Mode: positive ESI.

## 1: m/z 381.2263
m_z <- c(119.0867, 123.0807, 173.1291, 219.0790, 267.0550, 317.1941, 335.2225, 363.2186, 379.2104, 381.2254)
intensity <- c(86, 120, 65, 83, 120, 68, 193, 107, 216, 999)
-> Best ion formula, uncertain: C21H33O6+. It comes off at 4.4 min.

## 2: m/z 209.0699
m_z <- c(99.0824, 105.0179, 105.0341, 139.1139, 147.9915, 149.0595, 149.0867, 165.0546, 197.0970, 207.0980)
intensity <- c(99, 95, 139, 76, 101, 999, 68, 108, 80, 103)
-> Unassigned. It comes off at 3.3 min.

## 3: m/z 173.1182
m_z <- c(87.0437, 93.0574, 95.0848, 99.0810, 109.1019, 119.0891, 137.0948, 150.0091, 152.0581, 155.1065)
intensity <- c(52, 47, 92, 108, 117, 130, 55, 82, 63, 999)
assignment <- c("C4H7O2+ (C5H10O lost)", NA, "C7H11+ (C2H6O3 lost)", "C6H11O+ (C3H6O2 lost)", "C8H13+ (CH2O2 + H2O lost)", NA, NA, NA, NA, "C9H15O2+ (H2O lost)")
-> Best ion formula, uncertain: C9H17O3+. This ion alone may not settle the call. Estimated probability 0.77. It comes off at 3.6 min.

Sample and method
Source: Homo sapiens
Mass spectrometer: maXis
Material: feces
Dataset: Danone fermentation study
